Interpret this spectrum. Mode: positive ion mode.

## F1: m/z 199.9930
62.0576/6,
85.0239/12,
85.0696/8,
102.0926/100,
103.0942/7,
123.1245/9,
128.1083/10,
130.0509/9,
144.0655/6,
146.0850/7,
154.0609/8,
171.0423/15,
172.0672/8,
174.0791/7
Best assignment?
No confident formula. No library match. Observed at 18 s.

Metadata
Sample origin: Lecanicillium psalliotae
Instrument: Xevo TQ MS
Strain: H35
Medium: oats
Dataset: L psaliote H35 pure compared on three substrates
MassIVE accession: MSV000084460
